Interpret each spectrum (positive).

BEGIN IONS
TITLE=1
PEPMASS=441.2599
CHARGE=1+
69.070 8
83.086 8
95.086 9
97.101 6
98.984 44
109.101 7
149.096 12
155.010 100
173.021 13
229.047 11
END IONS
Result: A weak lead: LPG O-14:1, C20H41O8P, [M+H]+. RT = 358 s.
Fragment ions: 69.070 C5H9+; 83.086 C6H11+; 95.086 C7H11+; 97.101 C7H13+; 98.984 H4O4P+; 109.101 C8H13+; 149.096 C10H13O+; 155.010 C3H8O5P+; 173.021 C3H10O6P+; 229.047 C6H14O7P+

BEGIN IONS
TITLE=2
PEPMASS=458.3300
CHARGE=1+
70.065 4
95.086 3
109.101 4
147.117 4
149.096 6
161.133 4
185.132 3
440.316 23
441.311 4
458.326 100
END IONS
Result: Low-mass fragments fit 161.133 C12H17+, 149.096 C10H13O+, 147.117 C11H15+, 109.101 C8H13+, 95.086 C7H11+, 70.065 C4H8N+. RT = 348 s

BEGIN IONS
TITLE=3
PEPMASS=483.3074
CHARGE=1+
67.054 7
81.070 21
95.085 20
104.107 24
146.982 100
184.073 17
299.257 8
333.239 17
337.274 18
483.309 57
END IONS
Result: Low-mass fragments fit 104.107 C5H14NO+, 95.085 C7H11+, 81.070 C6H9+, 67.054 C5H7+. RT = 362 s

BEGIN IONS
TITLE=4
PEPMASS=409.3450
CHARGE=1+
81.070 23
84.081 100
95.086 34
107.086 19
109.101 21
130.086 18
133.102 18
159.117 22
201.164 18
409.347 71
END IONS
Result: Low-mass fragments fit 159.117 C12H15+, 133.102 C10H13+, 130.086 C6H12NO2+, 109.101 C8H13+, 107.086 C8H11+, 95.086 C7H11+, 84.081 C5H10N+, 81.070 C6H9+. RT = 353 s

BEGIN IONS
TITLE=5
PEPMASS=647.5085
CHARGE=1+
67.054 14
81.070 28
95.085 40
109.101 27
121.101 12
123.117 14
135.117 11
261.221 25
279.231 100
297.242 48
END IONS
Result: Tentative formulas, best first: C36H71O9+ (score 0.86, explains 96%). Top candidate: [M+H]+ of C36H70O9. If C36H71O9+: main product ions: 297.242 C18H33O3+, 279.231 C18H31O2+, 261.221 C18H29O+, 135.117 C10H15+, 123.117 C9H15+, 121.101 C9H13+, 109.101 C8H13+, 95.085 C7H11+, 81.070 C6H9+, 67.054 C5H7+. RT = 349 s

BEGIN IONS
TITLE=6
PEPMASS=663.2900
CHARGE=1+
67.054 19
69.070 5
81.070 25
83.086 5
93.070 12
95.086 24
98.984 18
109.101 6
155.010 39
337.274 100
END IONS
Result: Low-mass fragments fit 109.101 C8H13+, 95.086 C7H11+, 93.070 C7H9+, 83.086 C6H11+, 81.070 C6H9+, 69.070 C5H9+, 67.054 C5H7+. RT = 361 s

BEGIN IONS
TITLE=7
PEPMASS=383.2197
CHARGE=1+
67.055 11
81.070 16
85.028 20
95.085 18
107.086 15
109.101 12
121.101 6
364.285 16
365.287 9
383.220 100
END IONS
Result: Low-mass fragments fit 121.101 C9H13+, 109.101 C8H13+, 107.086 C8H11+, 95.085 C7H11+, 85.028 C4H5O2+, 81.070 C6H9+, 67.055 C5H7+. RT = 351 s

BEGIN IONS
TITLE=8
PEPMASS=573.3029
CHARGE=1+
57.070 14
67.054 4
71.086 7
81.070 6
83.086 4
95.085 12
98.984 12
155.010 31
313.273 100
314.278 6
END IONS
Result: Probably LPI 16:0, C25H49O12P, as [M+H]+. RT = 365 s.
Fragment ions: 57.070 C4H9+; 67.054 C5H7+; 71.086 C5H11+; 81.070 C6H9+; 83.086 C6H11+; 95.085 C7H11+; 98.984 H4O4P+; 155.010 C3H8O5P+; 313.273 C19H37O3+

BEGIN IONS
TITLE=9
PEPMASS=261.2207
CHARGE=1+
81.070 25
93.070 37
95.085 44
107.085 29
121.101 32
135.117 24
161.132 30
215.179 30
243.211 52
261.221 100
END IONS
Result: A weak lead: FA 18:3, C18H30O2, [M+H-H2O]+. RT = 364 s.
Fragment ions: 81.070 C6H9+; 93.070 C7H9+; 95.085 C7H11+; 107.085 C8H11+; 121.101 C9H13+; 135.117 C10H15+; 161.132 C12H17+; 215.179 C16H23+; 243.211 C18H27+; 261.221 precursor

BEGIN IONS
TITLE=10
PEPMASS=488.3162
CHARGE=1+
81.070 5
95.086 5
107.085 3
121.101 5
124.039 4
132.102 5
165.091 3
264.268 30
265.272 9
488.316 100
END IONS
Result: Tentatively CSCCNC(=O)CCC(C)C1CCC2C3CCC4CC(O)CCC4(C)C3CC(O)C12C or a related isomer (C27H47NO3S, [M+Na]+). Class: Steroids and steroid derivatives. This ion alone may not settle the call. RT = 359 s.
Fragment ions: 81.070 C6H9+; 95.086 C7H11+; 107.085 C8H11+; 121.101 C9H13+; 124.039 C6H6NO2+; 132.102 C6H14NO2+; 165.091 C10H13O2+; 264.268 C18H34N+; 488.316 precursor

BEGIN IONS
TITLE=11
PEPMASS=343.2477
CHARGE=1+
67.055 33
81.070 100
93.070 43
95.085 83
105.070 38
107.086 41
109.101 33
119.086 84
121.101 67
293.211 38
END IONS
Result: Ion formula probably C19H35O5+. RT = 364 s.
Fragment ions: 67.055 C5H7+; 81.070 C6H9+; 93.070 C7H9+; 95.085 C7H11+; 105.070 C8H9+; 107.086 C8H11+; 109.101 C8H13+; 119.086 C9H11+; 121.101 C9H13+; 293.211 C18H29O3+

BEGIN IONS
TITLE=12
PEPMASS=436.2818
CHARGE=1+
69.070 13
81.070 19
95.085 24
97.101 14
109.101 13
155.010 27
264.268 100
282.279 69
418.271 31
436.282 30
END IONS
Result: A weak lead: LPE O-16:2, C21H42NO6P, [M+H]+. RT = 357 s.
Fragment ions: 69.070 C5H9+; 81.070 C6H9+; 95.085 C7H11+; 97.101 C7H13+; 109.101 C8H13+; 155.010 C3H8O5P+; 264.268 C18H34N+; 282.279 C18H36NO+; 418.271 C21H41NO5P+; 436.282 precursor

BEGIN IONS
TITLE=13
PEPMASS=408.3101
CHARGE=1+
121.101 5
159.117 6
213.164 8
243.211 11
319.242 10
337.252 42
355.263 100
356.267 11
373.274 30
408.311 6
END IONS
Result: Tentatively 7alpha-hydroxy-3-oxo-5beta-cholan-24-oate, CC(CCC(=O)O)C1CCC2C3C(O)CC4CC(=O)CCC4(C)C3CCC12C or a related isomer (C24H38O4, [M+NH4]+). Class: Steroids and steroid derivatives. RT = 348 s.
Fragment ions: 121.101 C9H13+; 159.117 C12H15+; 213.164 C16H21+; 243.211 C18H27+; 319.242 C24H31+; 337.252 C24H33O+; 355.263 C24H35O2+; 373.274 C24H37O3+; 408.311 precursor
Chance of each structure for C24H38O4 [M+NH4]+: Apocholic acid, CC(CCC(=O)O)C1CCC2=C3CCC4CC(O)CCC4(C)C3CC(O)C21C (0.30); 7alpha-hydroxy-3-oxo-5beta-cholan-24-oate, CC(CCC(=O)O)C1CCC2C3C(O)CC4CC(=O)CCC4(C)C3CCC12C (0.12); other (0.58)

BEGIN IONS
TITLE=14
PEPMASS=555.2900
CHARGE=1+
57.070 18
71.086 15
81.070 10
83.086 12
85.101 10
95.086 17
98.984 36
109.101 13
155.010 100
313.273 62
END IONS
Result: Probably LPI 16:0, C25H49O12P, as [M+H-H2O]+. RT = 361 s.
Fragment ions: 57.070 C4H9+; 71.086 C5H11+; 81.070 C6H9+; 83.086 C6H11+; 85.101 C6H13+; 95.086 C7H11+; 98.984 H4O4P+; 109.101 C8H13+; 155.010 C3H8O5P+; 313.273 C19H37O3+

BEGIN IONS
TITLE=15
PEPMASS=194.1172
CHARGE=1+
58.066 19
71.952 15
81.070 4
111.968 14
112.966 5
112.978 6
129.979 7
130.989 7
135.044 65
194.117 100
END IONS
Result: Ion C11H16NO2+, likely [M]+ of C11H16NO2; structure open. RT = 351 s.
Fragment ions: 58.066 C3H8N+; 81.070 C6H9+; 135.044 C8H7O2+; 194.117 precursor
Chance of each structure for C11H16NO2 [M]+: (4-carboxyphenyl)methyl-trimethylazanium, C[N+](C)(C)Cc1ccc(C(=O)O)cc1 (0.48); (3-carboxyphenyl)methyl-trimethylazanium, C[N+](C)(C)Cc1cccc(C(=O)O)c1 (0.03); other (0.49)

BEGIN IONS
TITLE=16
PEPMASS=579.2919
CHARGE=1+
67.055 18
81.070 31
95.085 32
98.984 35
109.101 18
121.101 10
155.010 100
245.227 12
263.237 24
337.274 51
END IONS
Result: Ion formula probably C27H48O11P+. Class: Glycerophospholipids. RT = 353 s.
Fragment ions: 67.055 C5H7+; 81.070 C6H9+; 95.085 C7H11+; 98.984 H4O4P+; 109.101 C8H13+; 121.101 C9H13+; 155.010 C3H8O5P+; 245.227 C18H29+; 263.237 C18H31O+; 337.274 C21H37O3+

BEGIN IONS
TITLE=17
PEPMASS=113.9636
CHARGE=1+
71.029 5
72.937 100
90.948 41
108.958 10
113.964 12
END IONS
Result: Likely iron adduct ion: FeC2H4NO+. RT = 355 s

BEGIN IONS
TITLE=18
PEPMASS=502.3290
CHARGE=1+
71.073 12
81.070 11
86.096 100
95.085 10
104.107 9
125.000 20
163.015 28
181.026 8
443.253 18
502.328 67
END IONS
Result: Ion C26H49NO6P+, likely [M+H]+ of C26H48NO6P; structure open. RT = 362 s.
Fragment ions: 81.070 C6H9+; 86.096 C5H12N+; 95.085 C7H11+; 104.107 C5H14NO+; 125.000 C2H6O4P+; 163.015 C5H8O4P+; 181.026 C5H10O5P+; 502.328 precursor

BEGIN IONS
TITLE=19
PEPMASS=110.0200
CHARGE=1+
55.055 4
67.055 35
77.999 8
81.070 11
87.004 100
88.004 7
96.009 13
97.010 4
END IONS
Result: No confident match or formula. RT = 350 s

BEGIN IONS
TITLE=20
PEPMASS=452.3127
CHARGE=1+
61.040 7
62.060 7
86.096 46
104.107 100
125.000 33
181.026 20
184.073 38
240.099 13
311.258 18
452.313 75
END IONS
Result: Ion C22H47NO6P+, likely [M+H]+ of C22H46NO6P; structure open. RT = 349 s.
Fragment ions: 62.060 C2H8NO+; 86.096 C5H12N+; 104.107 C5H14NO+; 125.000 C2H6O4P+; 181.026 C5H10O5P+; 184.073 C5H15NO4P+; 240.099 C8H19NO5P+; 311.258 C19H35O3+; 452.313 precursor

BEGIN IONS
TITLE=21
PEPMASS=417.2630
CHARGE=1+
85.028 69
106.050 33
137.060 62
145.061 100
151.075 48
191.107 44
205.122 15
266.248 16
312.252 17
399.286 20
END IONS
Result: Composition C25H37O5+; not identified further. A better scan would help confirm this. RT = 357 s.
Fragment ions: 85.028 C4H5O2+; 137.060 C8H9O2+; 151.075 C9H11O2+; 191.107 C12H15O2+; 205.122 C13H17O2+

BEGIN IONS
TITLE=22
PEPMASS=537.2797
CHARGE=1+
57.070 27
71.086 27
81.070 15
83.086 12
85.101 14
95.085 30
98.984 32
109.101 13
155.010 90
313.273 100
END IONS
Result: Ion formula probably C25H46O10P+. This ion alone may not settle the call. RT = 364 s.
Fragment ions: 57.070 C4H9+; 71.086 C5H11+; 81.070 C6H9+; 83.086 C6H11+; 85.101 C6H13+; 95.085 C7H11+; 98.984 H4O4P+; 109.101 C8H13+; 155.010 C3H8O5P+; 313.273 C19H37O3+

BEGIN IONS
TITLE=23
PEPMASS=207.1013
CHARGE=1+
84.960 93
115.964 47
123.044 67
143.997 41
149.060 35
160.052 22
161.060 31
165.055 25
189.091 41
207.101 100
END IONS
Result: Composition C12H15O3+; not identified further. RT = 358 s.
Fragment ions: 123.044 C7H7O2+; 149.060 C9H9O2+; 160.052 C10H8O2+•; 161.060 C10H9O2+; 165.055 C9H9O3+; 189.091 C12H13O2+; 207.101 precursor

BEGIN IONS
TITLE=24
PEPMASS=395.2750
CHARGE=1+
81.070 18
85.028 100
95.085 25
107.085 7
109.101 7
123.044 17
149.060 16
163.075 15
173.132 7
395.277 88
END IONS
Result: Tentative formulas, best first: C18H39N2O7+ (score 0.37, explains 96%). Low-mass fragments fit 173.132 C13H17+, 123.044 C7H7O2+, 109.101 C8H13+, 107.085 C8H11+, 95.085 C7H11+, 85.028 C4H5O2+, 81.070 C6H9+. RT = 361 s

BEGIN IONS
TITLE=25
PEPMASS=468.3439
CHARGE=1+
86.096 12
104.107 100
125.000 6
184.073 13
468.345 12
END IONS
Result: Probably LPC O-15:0, C23H50NO6P, as [M+H]+. RT = 366 s.
Fragment ions: 86.096 C5H12N+; 104.107 C5H14NO+; 125.000 C2H6O4P+; 184.073 C5H15NO4P+; 468.345 precursor

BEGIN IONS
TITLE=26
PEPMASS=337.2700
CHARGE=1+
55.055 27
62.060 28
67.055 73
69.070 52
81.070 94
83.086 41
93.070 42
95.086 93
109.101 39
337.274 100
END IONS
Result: Low-mass fragments fit 109.101 C8H13+, 95.086 C7H11+, 93.070 C7H9+, 83.086 C6H11+, 81.070 C6H9+, 69.070 C5H9+, 67.055 C5H7+, 62.060 C2H8NO+, 55.055 C4H7+. RT = 352 s

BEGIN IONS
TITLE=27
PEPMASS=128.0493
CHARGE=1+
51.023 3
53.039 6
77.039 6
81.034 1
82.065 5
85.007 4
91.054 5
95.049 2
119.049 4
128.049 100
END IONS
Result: Ion formula probably C9H6N+. RT = 354 s

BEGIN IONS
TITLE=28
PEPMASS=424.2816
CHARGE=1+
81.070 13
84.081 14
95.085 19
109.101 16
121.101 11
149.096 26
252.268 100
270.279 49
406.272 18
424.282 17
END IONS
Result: A weak lead: LPE O-15:1, C20H42NO6P, [M+H]+. A better scan would help confirm this. RT = 359 s.
Fragment ions: 81.070 C6H9+; 84.081 C5H10N+; 95.085 C7H11+; 109.101 C8H13+; 121.101 C9H13+; 149.096 C10H13O+; 252.268 C17H34N+; 270.279 C17H36NO+; 406.272 C20H41NO5P+; 424.282 precursor

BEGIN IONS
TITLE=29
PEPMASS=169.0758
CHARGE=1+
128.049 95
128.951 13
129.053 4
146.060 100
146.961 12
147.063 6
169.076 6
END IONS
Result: Likely calcium adduct ion: CaC5H13N4+. RT = 355 s

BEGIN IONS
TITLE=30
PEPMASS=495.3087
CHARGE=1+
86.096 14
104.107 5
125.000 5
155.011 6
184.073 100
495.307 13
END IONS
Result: Low-mass fragments fit 104.107 C5H14NO+, 86.096 C5H12N+. RT = 365 s

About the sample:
Species: Homo sapiens
Mass spectrometer: Q Exactive
Preparation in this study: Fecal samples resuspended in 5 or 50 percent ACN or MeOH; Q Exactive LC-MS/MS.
Extract: 50% acetonitrile
Material: feces
Dataset: Fecal characterization test dataset
Keywords: feces
Accession: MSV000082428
